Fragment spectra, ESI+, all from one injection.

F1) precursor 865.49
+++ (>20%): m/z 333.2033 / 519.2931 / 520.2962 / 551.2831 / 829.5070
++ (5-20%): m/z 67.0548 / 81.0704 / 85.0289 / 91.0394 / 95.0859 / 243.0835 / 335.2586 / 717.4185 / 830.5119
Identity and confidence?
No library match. Formula: undetermined. Low-mass fragments fit 95.0859 C7H11+, 91.0394 C3H7O3+, 85.0289 C4H5O2+, 81.0704 C6H9+, 67.0548 C5H7+. Observed at 456 s.

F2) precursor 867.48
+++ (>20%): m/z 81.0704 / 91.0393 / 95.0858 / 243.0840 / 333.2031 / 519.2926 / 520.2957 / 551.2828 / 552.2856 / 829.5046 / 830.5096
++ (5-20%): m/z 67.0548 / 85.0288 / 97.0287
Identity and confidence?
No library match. Formula: undetermined. Low-mass fragments fit 97.0287 C5H5O2+, 95.0858 C7H11+, 91.0393 C3H7O3+, 85.0288 C4H5O2+, 81.0704 C6H9+, 67.0548 C5H7+. Observed at 457 s.

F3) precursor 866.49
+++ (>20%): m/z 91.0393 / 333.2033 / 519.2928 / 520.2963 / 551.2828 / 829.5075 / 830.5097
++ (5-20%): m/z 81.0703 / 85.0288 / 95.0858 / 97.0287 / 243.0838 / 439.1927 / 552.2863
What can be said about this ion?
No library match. Formula: undetermined. Low-mass fragments fit 97.0287 C5H5O2+, 95.0858 C7H11+, 91.0393 C3H7O3+, 85.0288 C4H5O2+, 81.0703 C6H9+. Observed at 457 s.

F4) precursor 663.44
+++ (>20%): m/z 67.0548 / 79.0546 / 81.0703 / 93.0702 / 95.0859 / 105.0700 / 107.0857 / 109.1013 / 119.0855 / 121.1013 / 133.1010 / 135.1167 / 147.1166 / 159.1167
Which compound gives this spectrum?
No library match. Formula: undetermined. Low-mass fragments fit 159.1167 C12H15+, 119.0855 C9H11+, 109.1013 C8H13+, 107.0857 C8H11+, 105.0700 C8H9+, 95.0859 C7H11+, 93.0702 C7H9+, 81.0703 C6H9+, 79.0546 C6H7+, 67.0548 C5H7+. Observed at 457 s.

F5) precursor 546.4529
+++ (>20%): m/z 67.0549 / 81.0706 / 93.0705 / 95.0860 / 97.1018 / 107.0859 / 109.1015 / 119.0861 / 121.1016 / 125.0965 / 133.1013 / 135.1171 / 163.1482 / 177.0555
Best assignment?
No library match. Formula: undetermined. Low-mass fragments fit 163.1482 C12H19+, 125.0965 C8H13O+, 119.0861 C9H11+, 109.1015 C8H13+, 107.0859 C8H11+, 97.1018 C7H13+, 95.0860 C7H11+, 93.0705 C7H9+, 81.0706 C6H9+, 67.0549 C5H7+. Observed at 466 s.

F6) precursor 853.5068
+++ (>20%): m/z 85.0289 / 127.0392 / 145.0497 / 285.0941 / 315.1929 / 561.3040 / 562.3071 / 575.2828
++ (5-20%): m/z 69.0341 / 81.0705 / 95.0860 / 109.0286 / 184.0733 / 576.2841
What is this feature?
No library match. Formula: undetermined. Low-mass fragments fit 145.0497 C6H9O4+, 127.0392 C6H7O3+, 109.0286 C6H5O2+, 95.0860 C7H11+, 85.0289 C4H5O2+, 81.0705 C6H9+, 69.0341 C4H5O+. Observed at 493 s.

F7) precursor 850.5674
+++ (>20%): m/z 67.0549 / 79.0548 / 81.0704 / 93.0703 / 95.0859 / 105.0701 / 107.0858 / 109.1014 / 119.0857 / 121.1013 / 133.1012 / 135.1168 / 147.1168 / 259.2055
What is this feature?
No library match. Formula: undetermined. Low-mass fragments fit 119.0857 C9H11+, 109.1014 C8H13+, 107.0858 C8H11+, 105.0701 C8H9+, 95.0859 C7H11+, 93.0703 C7H9+, 81.0704 C6H9+, 79.0548 C6H7+, 67.0549 C5H7+. Observed at 499 s.

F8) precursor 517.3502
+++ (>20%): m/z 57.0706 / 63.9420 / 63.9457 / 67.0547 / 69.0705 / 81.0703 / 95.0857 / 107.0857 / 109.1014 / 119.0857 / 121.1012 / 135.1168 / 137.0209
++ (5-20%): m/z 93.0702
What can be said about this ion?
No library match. Formula: undetermined. Low-mass fragments fit 119.0857 C9H11+, 109.1014 C8H13+, 107.0857 C8H11+, 95.0857 C7H11+, 93.0702 C7H9+, 81.0703 C6H9+, 69.0705 C5H9+, 67.0547 C5H7+. Observed at 499 s.

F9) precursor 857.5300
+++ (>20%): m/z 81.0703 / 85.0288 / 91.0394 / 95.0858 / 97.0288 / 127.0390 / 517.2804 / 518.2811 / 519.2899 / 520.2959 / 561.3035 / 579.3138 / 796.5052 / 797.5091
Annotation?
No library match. Formula: undetermined. Low-mass fragments fit 127.0390 C6H7O3+, 97.0288 C5H5O2+, 95.0858 C7H11+, 91.0394 C3H7O3+, 85.0288 C4H5O2+, 81.0703 C6H9+. Observed at 499 s.

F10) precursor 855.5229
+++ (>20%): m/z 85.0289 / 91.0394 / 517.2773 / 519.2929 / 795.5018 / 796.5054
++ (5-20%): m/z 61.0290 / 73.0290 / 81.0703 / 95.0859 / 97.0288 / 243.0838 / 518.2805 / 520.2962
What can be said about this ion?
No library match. Formula: undetermined. Low-mass fragments fit 97.0288 C5H5O2+, 95.0859 C7H11+, 91.0394 C3H7O3+, 85.0289 C4H5O2+, 81.0703 C6H9+, 73.0290 C3H5O2+, 61.0290 C2H5O2+. Observed at 499 s.

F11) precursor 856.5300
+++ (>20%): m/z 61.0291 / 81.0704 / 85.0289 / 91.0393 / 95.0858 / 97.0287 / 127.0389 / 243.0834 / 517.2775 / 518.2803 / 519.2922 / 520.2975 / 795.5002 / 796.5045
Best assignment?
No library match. Formula: undetermined. Low-mass fragments fit 127.0389 C6H7O3+, 97.0287 C5H5O2+, 95.0858 C7H11+, 91.0393 C3H7O3+, 85.0289 C4H5O2+, 81.0704 C6H9+. Observed at 500 s.

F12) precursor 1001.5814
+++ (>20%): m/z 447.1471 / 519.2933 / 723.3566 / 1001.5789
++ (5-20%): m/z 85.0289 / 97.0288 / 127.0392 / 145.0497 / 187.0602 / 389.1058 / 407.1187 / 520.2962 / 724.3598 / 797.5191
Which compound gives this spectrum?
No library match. Formula: undetermined. Low-mass fragments fit 145.0497 C6H9O4+, 127.0392 C6H7O3+, 97.0288 C5H5O2+, 85.0289 C4H5O2+. Observed at 515 s.

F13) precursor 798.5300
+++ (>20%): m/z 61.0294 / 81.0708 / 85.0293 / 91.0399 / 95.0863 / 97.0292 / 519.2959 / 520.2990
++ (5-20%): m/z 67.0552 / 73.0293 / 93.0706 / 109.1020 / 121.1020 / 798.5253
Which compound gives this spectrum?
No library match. Formula: undetermined. Low-mass fragments fit 93.0706 C7H9+. Observed at 527 s.

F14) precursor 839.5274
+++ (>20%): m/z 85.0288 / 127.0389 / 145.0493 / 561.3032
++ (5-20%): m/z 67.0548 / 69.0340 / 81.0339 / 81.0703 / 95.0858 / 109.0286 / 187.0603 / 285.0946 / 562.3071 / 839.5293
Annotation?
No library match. Formula: undetermined. Low-mass fragments fit 127.0389 C6H7O3+, 109.0286 C6H5O2+, 95.0858 C7H11+, 85.0288 C4H5O2+, 81.0703 C6H9+, 81.0339 C5H5O+, 69.0340 C4H5O+, 67.0548 C5H7+. Observed at 533 s.

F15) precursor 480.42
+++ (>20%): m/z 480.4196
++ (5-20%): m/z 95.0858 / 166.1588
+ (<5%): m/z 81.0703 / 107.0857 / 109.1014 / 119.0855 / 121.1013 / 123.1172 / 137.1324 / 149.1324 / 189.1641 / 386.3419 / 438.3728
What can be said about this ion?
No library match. Formula: undetermined. Low-mass fragments fit 166.1588 C11H20N+, 137.1324 C10H17+, 119.0855 C9H11+, 109.1014 C8H13+, 107.0857 C8H11+, 95.0858 C7H11+, 81.0703 C6H9+. Observed at 559 s.

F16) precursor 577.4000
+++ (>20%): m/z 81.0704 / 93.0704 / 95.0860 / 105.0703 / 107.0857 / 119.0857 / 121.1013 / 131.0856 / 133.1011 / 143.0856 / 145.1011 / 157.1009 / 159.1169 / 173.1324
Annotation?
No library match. Formula: undetermined. Low-mass fragments fit 173.1324 C13H17+, 159.1169 C12H15+, 157.1009 C12H13+, 145.1011 C11H13+, 143.0856 C11H11+, 131.0856 C10H11+, 119.0857 C9H11+, 107.0857 C8H11+, 105.0703 C8H9+, 95.0860 C7H11+, 93.0704 C7H9+, 81.0704 C6H9+. Observed at 562 s.

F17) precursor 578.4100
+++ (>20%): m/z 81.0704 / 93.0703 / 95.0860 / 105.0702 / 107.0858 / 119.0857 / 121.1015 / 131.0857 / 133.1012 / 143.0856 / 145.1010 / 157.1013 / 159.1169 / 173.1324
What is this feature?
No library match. Formula: undetermined. Low-mass fragments fit 173.1324 C13H17+, 159.1169 C12H15+, 157.1013 C12H13+, 145.1010 C11H13+, 143.0856 C11H11+, 131.0857 C10H11+, 119.0857 C9H11+, 107.0858 C8H11+, 105.0702 C8H9+, 95.0860 C7H11+, 93.0703 C7H9+, 81.0704 C6H9+. Observed at 563 s.

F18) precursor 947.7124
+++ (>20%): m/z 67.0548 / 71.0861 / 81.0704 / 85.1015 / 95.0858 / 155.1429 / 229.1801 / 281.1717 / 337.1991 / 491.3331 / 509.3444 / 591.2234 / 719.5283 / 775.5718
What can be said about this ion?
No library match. Formula: undetermined. Low-mass fragments fit 155.1429 C10H19O+, 95.0858 C7H11+, 85.1015 C6H13+, 81.0704 C6H9+, 71.0861 C5H11+, 67.0548 C5H7+. Observed at 615 s.

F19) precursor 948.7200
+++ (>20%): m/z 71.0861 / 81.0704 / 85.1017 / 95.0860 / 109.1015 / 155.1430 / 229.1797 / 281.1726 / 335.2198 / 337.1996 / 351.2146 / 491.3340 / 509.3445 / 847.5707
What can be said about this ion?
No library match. Formula: undetermined. Low-mass fragments fit 155.1430 C10H19O+, 109.1015 C8H13+, 95.0860 C7H11+, 85.1017 C6H13+, 81.0704 C6H9+, 71.0861 C5H11+. Observed at 617 s.

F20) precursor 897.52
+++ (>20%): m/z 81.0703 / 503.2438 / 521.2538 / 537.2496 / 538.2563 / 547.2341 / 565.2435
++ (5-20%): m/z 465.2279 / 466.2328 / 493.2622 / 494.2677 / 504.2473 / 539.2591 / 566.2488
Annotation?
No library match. Formula: undetermined. Low-mass fragments fit 81.0703 C6H9+. Observed at 619 s.

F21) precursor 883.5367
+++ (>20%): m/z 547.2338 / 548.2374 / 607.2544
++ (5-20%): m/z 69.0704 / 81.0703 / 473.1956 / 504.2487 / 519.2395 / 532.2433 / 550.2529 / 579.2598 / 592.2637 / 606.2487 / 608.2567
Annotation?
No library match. Formula: undetermined. Low-mass fragments fit 81.0703 C6H9+, 69.0704 C5H9+. Observed at 631 s.

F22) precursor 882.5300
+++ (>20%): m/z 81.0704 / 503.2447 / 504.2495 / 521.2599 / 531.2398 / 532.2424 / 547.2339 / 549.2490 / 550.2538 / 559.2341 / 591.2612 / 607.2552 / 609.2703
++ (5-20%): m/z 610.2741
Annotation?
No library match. Formula: undetermined. Low-mass fragments fit 81.0704 C6H9+. Observed at 631 s.

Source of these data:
Source: Euphorbiaceae
Mass spectrometer: Q-Exactive Plus
Preparation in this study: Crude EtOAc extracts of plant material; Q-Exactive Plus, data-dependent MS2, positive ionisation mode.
Material: plant crude extract
Setting: New Caledonia
Extract: ethyl acetate
Method: Q-Exactive Plus, ddMS2, positive mode
Dataset: New Caledonian Euphorbiaceae part1
MassIVE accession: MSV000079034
